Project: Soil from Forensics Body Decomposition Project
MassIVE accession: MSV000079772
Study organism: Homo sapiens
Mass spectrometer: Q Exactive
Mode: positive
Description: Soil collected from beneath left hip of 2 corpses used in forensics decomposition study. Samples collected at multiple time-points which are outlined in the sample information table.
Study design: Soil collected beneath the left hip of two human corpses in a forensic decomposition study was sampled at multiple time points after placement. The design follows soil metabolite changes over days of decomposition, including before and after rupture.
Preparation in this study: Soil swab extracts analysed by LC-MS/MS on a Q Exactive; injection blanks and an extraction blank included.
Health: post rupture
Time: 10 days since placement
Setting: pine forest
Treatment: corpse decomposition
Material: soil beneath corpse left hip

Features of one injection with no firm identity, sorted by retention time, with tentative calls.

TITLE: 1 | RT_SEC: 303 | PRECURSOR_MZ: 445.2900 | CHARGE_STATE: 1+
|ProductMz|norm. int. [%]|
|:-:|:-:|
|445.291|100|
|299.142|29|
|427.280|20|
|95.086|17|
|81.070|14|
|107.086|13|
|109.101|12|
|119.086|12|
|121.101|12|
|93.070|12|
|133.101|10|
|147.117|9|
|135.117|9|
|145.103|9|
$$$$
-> Mass differences fit H2O to 427.280. Low-mass fragments fit 119.086 C9H11+, 109.101 C8H13+, 107.086 C8H11+, 95.086 C7H11+, 93.070 C7H9+, 81.070 C6H9+. Formula: undetermined. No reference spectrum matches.

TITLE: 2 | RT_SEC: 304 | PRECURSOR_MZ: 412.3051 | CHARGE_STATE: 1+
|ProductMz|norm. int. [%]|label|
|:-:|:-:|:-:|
|148.060|100|C5H10NO4+|
|130.050|91|C5H8NO3+|
|84.045|43|C4H6NO+|
|102.055|32|C4H8NO2+|
|95.086|21|C7H11+|
|84.081|20|C5H10N+|
|267.174|18||
|119.086|18|C9H11+|
|81.070|17|C6H9+|
|109.101|15|C8H13+|
|121.101|14||
|129.102|12||
|93.070|12|C7H9+|
|107.086|12|C8H11+|
$$$$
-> A weak lead: FA 18:1 amide of glutamic acid, C23H41NO5, [M+H]+. Confidence 0.52.

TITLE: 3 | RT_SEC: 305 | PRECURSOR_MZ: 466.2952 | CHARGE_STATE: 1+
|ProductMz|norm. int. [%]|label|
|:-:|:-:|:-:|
|325.273|100|C20H37O3+|
|326.277|28||
|148.060|28|C5H10NO4+|
|95.086|26|C7H11+|
|81.070|22|C6H9+|
|109.101|17|C8H13+|
|121.101|16||
|130.050|15|C5H8NO3+|
|107.086|15|C8H11+|
|93.070|12|C7H9+|
|135.117|12||
|83.086|11|C6H11+|
|313.274|10|C19H37O3+|
|133.101|9||
$$$$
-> Likely formula C22H44NO7P ([M+H]+, ion C22H45NO7P+). Likely class: Glycerophospholipids. Confidence 0.91.

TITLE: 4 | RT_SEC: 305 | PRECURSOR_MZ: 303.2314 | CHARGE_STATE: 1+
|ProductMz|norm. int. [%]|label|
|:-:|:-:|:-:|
|288.101|100||
|303.231|93|precursor|
|81.070|61|C6H9+|
|95.086|57|C7H11+|
|288.065|49||
|119.086|43|C9H11+|
|121.101|43||
|93.070|42|C7H9+|
|109.101|41|C8H13+|
|107.086|40|C8H11+|
|133.101|40||
|285.225|39||
|286.086|39||
|105.070|38|C8H9+|
$$$$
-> The ion is C20H31O2+. Confidence 1.00.

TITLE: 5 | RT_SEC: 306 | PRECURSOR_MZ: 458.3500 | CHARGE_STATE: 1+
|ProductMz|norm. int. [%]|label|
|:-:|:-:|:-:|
|148.060|100|C5H10NO4+|
|130.050|54|C5H8NO3+|
|84.045|28|C4H6NO+|
|102.055|26|C4H8NO2+|
|116.071|19|C5H10NO2+|
|95.086|8|C7H11+|
|81.070|7|C6H9+|
|109.101|7|C8H13+|
|158.081|7|C7H12NO3+|
|398.326|6|C23H44NO4+ (C2H4O2 lost)|
|149.064|6||
|107.086|6|C8H11+|
|121.101|5||
|313.158|5||
$$$$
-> Likely formula C25H47NO6 ([M+H]+, ion C25H48NO6+). Confidence 0.74.
Possible structures for C25H47NO6 [M+H]+ (probability): CCCCCCCCCCCCCCCCCC(O)CC(=O)NC(CCC(=O)O)C(=O)O (in silico), p=0.11; none of these, p=0.89

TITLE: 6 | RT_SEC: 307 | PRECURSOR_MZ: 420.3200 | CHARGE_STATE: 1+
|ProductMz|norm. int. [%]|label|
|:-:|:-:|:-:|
|110.072|100|C5H8N3+|
|156.077|73|C6H10N3O2+|
|420.323|31|precursor|
|95.086|22|C7H11+|
|109.101|20|C8H13+|
|148.060|19||
|121.101|19||
|81.070|18|C6H9+|
|107.086|17|C8H11+|
|93.070|13|C7H9+|
|147.117|12||
|135.117|12||
|133.101|12||
|119.086|12|C9H11+|
$$$$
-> Best ion formula, uncertain: C24H42N3O3+. Confidence 0.53.

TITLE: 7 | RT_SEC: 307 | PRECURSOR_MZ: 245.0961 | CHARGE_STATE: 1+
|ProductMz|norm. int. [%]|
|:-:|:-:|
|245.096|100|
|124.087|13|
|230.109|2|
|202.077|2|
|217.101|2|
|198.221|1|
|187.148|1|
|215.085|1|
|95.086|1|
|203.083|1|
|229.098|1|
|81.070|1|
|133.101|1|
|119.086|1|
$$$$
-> Mass differences fit CO to 217.101. Low-mass fragments fit 95.086 C7H11+, 81.070 C6H9+. Formula: undetermined. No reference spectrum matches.

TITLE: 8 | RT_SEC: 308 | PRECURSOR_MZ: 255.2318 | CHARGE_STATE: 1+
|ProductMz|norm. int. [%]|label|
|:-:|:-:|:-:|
|144.175|100||
|83.086|75|C6H11+|
|219.211|68|C16H27+ (2 H2O lost)|
|95.086|66|C7H11+|
|97.102|63|C7H13+|
|135.117|62||
|81.070|62|C6H9+|
|149.132|56||
|121.101|52||
|109.101|45|C8H13+|
|107.086|43|C8H11+|
|163.148|38||
|93.070|35|C7H9+|
|237.221|34|C16H29O+ (H2O lost)|
$$$$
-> The ion is C16H31O2+. Likely class: Fatty Acyls. Confidence 1.00.

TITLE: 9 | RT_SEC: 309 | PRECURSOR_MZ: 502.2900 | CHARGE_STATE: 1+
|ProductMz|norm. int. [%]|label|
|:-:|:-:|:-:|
|459.248|100|C21H41NaO7P+ (C2H5N lost)|
|120.966|98||
|339.289|85||
|164.008|80|C2H8NNaO4P+|
|502.286|40|precursor|
|460.251|30||
|95.086|26|C7H11+|
|340.292|24||
|148.060|20|C5H10NO4+|
|81.070|20|C6H9+|
|109.101|18|C8H13+|
|121.101|17||
|107.086|16|C8H11+|
|93.070|13|C7H9+|
$$$$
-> Likely formula C23H46NO7P ([M+Na]+, ion C23H46NNaO7P+). Likely class: Glycerophospholipids. Confidence 0.95.

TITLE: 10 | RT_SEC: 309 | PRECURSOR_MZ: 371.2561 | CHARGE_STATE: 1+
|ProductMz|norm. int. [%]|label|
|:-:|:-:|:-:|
|371.257|100|precursor|
|235.169|34|C15H23O2+|
|95.086|12|C7H11+|
|81.070|11|C6H9+|
|353.247|10|C24H33O2+ (H2O lost)|
|135.117|10||
|121.101|10||
|107.086|9|C8H11+|
|130.050|9||
|217.159|9|C15H21O+|
|161.096|8|C11H13O+|
|93.070|8|C7H9+|
|109.101|7|C8H13+|
|175.112|7|C12H15O+|
$$$$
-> Tentatively CC(CCC(=O)O)C1CCC2C3=CC=C4CC(=O)CCC4(C)C3CCC21C (C24H34O3, [M+H]+). Likely class: Steroids and steroid derivatives. Confidence 0.69.
Possible structures (probability): CC(CCC(=O)O)C1CCC2C3=CC=C4CC(=O)CCC4(C)C3CCC21C as [M+H]+, p=0.69; CC(CCC(=O)O)C1CCC2C3C=CC4=CCCC(=O)C4(C)C3CCC12C as [M+H]+, p=0.05; CC(CC(=O)O)C1CCC2C3C=CC4=CC(=O)CC(C)C4(C)C3CCC12C as [M+H]+, p=0.05; 3beta-Hydroxy-7-oxochol-5-en-24-oic Acid, CC(CCC(=O)O)C1CCC2C3C(=O)C=C4CC(O)CCC4(C)C3CCC12C as [M+H-H2O]+, p=0.03; none of these, p=0.18

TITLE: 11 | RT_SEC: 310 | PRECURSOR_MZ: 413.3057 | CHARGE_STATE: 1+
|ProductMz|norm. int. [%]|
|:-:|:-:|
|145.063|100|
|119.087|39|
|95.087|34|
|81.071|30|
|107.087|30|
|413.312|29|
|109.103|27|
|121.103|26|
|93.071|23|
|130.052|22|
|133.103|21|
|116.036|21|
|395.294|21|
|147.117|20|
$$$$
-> Formula: undetermined. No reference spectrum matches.

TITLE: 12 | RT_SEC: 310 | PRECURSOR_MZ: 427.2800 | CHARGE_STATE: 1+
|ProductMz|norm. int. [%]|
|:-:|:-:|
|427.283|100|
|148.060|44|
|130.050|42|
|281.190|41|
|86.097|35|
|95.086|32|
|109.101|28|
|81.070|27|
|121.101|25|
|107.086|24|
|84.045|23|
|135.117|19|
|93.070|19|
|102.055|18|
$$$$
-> Low-mass fragments fit 130.050 C5H8NO3+, 109.101 C8H13+, 107.086 C8H11+, 102.055 C4H8NO2+, 95.086 C7H11+, 93.070 C7H9+, 86.097 C5H12N+, 84.045 C4H6NO+, 81.070 C6H9+. Formula: undetermined. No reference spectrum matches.

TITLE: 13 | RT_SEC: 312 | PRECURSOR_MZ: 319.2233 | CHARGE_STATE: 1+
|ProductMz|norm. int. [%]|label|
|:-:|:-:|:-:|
|302.080|100||
|301.215|76|C18H30NaO2+ (H2O lost)|
|303.142|71||
|302.117|71||
|95.086|63|C7H11+|
|81.070|58|C6H9+|
|109.101|48|C8H13+|
|304.037|47||
|107.086|45|C8H11+|
|121.101|41||
|93.070|38|C7H9+|
|133.101|38||
|135.117|37||
|147.117|36||
$$$$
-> Best ion formula, uncertain: C18H32NaO3+. This ion alone may not settle the call. Confidence 0.75.

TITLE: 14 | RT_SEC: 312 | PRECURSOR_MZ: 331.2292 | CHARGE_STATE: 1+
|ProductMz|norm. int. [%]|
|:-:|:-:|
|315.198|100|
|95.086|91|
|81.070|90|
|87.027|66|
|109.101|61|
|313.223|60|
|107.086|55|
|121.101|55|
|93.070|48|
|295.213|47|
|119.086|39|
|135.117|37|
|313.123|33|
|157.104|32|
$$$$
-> Low-mass fragments fit 119.086 C9H11+, 109.101 C8H13+, 107.086 C8H11+, 95.086 C7H11+, 93.070 C7H9+, 81.070 C6H9+. Candidate ion formulas, none certain: C18H35O3S+ 0.21. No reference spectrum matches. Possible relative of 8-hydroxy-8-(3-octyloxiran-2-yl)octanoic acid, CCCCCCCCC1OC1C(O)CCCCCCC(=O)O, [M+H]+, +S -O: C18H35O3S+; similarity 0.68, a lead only.

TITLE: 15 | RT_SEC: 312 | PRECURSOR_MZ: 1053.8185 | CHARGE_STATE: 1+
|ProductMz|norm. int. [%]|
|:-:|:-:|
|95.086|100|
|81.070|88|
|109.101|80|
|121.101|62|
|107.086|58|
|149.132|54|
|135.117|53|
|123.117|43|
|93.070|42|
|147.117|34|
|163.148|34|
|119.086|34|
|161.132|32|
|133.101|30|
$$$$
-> Low-mass fragments fit 163.148 C12H19+, 161.132 C12H17+, 149.132 C11H17+, 123.117 C9H15+, 119.086 C9H11+, 109.101 C8H13+, 107.086 C8H11+, 95.086 C7H11+, 93.070 C7H9+, 81.070 C6H9+. Formula: undetermined. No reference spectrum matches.
